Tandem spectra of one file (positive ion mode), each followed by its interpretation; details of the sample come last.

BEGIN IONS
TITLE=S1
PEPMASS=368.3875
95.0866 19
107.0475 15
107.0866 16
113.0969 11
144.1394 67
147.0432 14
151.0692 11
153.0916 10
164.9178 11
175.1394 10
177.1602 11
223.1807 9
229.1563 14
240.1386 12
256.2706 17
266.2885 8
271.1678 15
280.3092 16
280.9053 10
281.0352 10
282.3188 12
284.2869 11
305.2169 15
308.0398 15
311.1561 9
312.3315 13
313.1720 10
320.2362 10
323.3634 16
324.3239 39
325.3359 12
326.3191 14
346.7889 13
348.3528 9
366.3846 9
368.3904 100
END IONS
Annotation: Best ion formula, uncertain: C24H50NO+. This scan alone may not settle the call. Elutes at 583 s.

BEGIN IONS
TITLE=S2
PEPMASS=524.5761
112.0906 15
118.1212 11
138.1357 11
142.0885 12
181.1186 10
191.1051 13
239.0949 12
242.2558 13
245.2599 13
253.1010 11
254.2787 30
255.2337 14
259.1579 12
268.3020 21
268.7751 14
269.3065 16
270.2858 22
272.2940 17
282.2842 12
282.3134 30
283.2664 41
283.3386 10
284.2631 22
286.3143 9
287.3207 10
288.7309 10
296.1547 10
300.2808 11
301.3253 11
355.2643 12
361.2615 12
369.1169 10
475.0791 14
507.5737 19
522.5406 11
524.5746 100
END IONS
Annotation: Best ion formula, uncertain: C35H74NO+. Some main peaks are unassigned, so the spectrum may be mixed. Elutes at 584 s.

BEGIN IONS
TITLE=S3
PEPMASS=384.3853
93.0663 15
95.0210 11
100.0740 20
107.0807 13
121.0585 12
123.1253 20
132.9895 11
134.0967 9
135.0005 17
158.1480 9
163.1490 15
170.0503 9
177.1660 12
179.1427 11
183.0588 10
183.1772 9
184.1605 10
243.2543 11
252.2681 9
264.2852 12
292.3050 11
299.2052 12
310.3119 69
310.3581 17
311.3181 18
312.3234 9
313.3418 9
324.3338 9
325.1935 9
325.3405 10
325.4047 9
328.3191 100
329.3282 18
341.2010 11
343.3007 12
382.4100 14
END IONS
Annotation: Best ion formula, uncertain: C24H50NO2+. Confidence 0.66. Elutes at 597 s.
Fragment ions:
  163.1490: C12H19+
  179.1427: C12H19O+
  252.2681: C17H34N+
  310.3119: C20H40NO+ loss of C4H10O
  328.3191: C20H42NO2+ loss of C4H8

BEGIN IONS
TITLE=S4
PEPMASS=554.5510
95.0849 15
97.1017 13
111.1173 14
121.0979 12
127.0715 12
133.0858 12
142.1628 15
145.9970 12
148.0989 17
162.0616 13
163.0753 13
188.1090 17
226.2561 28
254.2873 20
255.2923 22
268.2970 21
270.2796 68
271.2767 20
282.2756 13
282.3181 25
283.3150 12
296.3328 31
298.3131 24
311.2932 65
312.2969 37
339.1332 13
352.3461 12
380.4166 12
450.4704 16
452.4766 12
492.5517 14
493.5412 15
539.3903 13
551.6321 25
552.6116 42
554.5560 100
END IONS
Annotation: By mass alone: 111.1173 C8H15+, 97.1017 C7H13+, 95.0849 C7H11+. Elutes at 597 s.

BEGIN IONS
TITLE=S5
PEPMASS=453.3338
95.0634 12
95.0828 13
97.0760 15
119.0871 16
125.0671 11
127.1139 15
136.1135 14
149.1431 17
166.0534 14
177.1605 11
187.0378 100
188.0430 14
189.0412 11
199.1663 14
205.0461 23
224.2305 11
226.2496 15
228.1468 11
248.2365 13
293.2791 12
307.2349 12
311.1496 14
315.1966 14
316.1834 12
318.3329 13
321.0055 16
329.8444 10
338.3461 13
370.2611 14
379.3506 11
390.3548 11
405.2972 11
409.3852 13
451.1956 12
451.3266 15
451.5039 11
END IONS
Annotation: Best ion formula, uncertain: C30H45O3+. This scan alone may not settle the call. Elutes at 602 s.

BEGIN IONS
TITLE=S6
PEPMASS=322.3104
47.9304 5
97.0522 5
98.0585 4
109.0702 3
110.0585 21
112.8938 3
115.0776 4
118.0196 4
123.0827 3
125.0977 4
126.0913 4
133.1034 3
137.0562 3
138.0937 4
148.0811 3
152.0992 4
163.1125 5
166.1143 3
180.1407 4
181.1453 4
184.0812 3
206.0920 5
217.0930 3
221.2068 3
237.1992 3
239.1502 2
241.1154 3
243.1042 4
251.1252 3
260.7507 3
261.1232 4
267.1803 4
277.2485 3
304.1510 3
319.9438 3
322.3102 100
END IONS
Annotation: Best ion formula, uncertain: C21H40NO+. Elutes at 605 s.

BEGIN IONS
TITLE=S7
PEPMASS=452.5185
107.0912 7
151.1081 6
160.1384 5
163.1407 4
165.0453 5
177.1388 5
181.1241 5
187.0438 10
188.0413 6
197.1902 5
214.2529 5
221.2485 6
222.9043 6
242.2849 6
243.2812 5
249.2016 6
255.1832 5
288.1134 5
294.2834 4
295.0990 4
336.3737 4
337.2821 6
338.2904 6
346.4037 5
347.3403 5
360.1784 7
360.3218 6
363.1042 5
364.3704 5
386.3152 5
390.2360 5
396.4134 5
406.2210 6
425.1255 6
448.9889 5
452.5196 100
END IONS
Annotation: Best ion formula, uncertain: C31H66N+. Elutes at 608 s.

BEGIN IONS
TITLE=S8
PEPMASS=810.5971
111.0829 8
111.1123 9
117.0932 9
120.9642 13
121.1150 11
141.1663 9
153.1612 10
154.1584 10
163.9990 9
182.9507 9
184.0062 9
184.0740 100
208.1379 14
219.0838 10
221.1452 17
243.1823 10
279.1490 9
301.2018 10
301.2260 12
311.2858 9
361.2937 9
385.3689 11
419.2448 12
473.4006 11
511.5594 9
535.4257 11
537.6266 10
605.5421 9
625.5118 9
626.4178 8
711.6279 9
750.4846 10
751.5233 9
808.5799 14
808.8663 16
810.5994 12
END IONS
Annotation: A weak lead: PC 38:4, C46H84NO8P, [M+H]+. Confidence 0.57. Elutes at 611 s.
Fragment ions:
  154.1584: C10H20N+
  184.0740: C5H15NO4P+
  301.2018: C16H29O5+
  361.2937: C20H41O5+
  385.3689: C24H49O3+
  473.4006: C31H53O3+
  535.4257: C33H60O3P+
  625.5118: C34H74O7P+
  626.4178: C34H61NO7P+
  751.5233: C43H76O8P+ loss of C3H9N
  810.5994: C46H85NO8P+ (precursor)

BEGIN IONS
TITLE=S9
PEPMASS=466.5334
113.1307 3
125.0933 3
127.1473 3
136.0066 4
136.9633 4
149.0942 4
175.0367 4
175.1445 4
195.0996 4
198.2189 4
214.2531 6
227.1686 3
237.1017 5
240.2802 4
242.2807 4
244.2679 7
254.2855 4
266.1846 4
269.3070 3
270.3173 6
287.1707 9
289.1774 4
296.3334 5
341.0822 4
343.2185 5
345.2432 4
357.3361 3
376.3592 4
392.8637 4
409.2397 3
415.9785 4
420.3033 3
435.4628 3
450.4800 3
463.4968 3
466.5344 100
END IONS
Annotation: Best ion formula, uncertain: C32H68N+. Elutes at 612 s.

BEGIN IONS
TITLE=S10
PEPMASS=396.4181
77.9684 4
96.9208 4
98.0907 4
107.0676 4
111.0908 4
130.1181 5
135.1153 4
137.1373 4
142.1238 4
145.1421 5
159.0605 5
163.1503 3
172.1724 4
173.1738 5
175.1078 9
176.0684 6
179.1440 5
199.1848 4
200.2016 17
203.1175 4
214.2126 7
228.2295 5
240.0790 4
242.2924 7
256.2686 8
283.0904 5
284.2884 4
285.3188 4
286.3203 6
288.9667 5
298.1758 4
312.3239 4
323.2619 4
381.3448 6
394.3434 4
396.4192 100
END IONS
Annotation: Best ion formula, uncertain: C26H54NO+. This scan alone may not settle the call. Elutes at 616 s.

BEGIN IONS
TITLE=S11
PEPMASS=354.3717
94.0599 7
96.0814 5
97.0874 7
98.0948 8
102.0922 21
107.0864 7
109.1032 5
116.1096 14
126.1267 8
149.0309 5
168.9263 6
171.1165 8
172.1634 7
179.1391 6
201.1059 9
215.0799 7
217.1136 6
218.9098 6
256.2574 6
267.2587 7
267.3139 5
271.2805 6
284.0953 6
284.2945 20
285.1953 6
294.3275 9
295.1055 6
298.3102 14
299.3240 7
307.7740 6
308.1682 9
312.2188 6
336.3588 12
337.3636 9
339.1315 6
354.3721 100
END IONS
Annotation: Best ion formula, uncertain: C23H48NO+. This scan alone may not settle the call. Elutes at 625 s.

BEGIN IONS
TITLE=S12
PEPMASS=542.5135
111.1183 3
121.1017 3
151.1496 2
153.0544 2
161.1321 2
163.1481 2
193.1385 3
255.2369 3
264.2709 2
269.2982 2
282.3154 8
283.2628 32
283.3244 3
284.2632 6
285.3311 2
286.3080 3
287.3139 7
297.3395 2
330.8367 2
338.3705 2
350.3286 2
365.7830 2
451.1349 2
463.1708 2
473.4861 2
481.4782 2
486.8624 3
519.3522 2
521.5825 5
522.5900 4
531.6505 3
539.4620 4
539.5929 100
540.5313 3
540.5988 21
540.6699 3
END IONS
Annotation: Best ion formula, uncertain: C33H68NO4+. Some main peaks are unassigned, so the spectrum may be mixed. Elutes at 625 s.

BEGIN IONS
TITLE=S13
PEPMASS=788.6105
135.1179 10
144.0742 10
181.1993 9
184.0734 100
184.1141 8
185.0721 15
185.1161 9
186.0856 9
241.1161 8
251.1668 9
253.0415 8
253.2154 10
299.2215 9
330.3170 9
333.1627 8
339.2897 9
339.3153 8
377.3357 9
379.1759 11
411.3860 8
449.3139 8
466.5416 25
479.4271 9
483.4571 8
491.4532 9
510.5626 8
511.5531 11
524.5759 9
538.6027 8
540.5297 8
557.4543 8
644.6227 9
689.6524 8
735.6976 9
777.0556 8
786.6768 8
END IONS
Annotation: Best ion formula, uncertain: C44H87NO8P+. Likely class: Glycerophospholipids. This scan alone may not settle the call. Confidence 0.90. Elutes at 641 s.
Fragment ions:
  184.0734: C5H15NO4P+
  185.1161: C10H17O3+
  253.2154: C16H29O2+
  299.2215: C17H31O4+
  330.3170: C23H40N+
  339.2897: C21H39O3+
  510.5626: C34H72NO+
  524.5759: C35H74NO+

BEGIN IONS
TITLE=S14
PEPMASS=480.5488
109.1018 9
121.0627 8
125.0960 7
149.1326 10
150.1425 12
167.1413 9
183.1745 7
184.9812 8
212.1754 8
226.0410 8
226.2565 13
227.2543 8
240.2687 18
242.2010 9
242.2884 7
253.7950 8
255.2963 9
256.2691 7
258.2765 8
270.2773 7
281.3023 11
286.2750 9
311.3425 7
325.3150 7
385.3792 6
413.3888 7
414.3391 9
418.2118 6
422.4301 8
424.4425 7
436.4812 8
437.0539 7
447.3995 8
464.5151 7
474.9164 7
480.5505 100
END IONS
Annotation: Best ion formula, uncertain: C33H70N+. This scan alone may not settle the call. Elutes at 644 s.

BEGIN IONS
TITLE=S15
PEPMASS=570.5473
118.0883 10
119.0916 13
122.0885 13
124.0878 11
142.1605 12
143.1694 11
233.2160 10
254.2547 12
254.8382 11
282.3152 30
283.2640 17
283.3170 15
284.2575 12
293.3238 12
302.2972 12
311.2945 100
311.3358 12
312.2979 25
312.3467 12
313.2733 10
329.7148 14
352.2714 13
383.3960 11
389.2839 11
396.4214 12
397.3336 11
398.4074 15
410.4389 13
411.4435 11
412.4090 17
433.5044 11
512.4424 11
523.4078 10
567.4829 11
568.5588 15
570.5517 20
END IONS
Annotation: Tentative formulas, best first: C35H72NO4+, score 0.22. Elutes at 646 s.

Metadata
Organism listed for the study: Pseudomonas aeruginosa group
Instrument: maXis
This injection: material: sputum culture in artificial CF medium; setting: pH 7.5; health: cystic fibrosis
Study: WinCF pH Experiments
Repository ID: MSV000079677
